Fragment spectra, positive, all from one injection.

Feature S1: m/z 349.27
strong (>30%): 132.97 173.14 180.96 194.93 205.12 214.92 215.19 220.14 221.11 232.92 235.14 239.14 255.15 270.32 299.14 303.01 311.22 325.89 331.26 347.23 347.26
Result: Tentative composition C20H38NaO3+. This ion alone may not settle the call. RT 420 s.

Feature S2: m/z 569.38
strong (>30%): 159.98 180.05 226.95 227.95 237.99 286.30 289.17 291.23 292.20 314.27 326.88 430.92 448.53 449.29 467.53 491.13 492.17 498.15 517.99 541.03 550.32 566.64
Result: Tentative composition C33H54NaO6+. This ion alone may not settle the call. RT 509 s.

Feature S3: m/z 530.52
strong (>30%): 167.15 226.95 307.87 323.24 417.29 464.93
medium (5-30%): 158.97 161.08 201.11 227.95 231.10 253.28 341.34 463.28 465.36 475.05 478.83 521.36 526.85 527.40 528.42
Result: Tentative composition C32H68NO4+. This ion alone may not settle the call. RT 595 s.

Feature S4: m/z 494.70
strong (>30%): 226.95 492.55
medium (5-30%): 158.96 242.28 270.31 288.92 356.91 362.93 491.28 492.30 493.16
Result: Likely inorganic or metal-containing ion. RT 616 s.

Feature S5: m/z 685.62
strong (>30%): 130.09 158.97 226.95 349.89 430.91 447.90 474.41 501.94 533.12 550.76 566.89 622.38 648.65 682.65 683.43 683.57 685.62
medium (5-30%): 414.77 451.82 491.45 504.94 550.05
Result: Tentative composition C41H82NO6+. The selected precursor is its M+1 isotope peak. RT 625 s.

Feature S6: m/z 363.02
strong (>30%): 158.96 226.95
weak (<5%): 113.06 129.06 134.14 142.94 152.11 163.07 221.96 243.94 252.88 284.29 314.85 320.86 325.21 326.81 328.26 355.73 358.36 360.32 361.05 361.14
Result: Likely inorganic or metal-containing ion. RT 634 s.

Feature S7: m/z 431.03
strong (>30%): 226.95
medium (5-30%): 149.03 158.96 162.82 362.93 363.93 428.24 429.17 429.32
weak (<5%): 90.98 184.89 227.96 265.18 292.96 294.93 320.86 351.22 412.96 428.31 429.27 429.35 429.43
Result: Likely inorganic or metal-containing ion. RT 682 s.

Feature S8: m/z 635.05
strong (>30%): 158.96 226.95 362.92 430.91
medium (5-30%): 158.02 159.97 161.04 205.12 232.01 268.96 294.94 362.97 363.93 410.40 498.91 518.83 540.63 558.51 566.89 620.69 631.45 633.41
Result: Likely inorganic or metal-containing ion. This scan alone may not settle the call. RT 700 s.

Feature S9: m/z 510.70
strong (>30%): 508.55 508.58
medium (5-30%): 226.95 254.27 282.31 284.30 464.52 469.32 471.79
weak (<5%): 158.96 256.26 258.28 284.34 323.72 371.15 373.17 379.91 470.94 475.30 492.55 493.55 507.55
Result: Likely inorganic or metal-containing ion. RT 702 s.

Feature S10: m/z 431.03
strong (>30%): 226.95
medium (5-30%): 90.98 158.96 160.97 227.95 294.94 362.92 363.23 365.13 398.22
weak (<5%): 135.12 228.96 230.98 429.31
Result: Likely inorganic or metal-containing ion. RT 745 s.

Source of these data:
Species: Cyanobacteria
Mass spectrometer: maXis
Study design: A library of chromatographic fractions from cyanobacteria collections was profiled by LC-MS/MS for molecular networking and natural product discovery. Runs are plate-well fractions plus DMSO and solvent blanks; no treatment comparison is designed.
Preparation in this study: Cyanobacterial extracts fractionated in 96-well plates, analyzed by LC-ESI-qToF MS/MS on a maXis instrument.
Method: LC-ESI-qToF MS/MS, maXis
Dataset: Cyanobacteria
Repository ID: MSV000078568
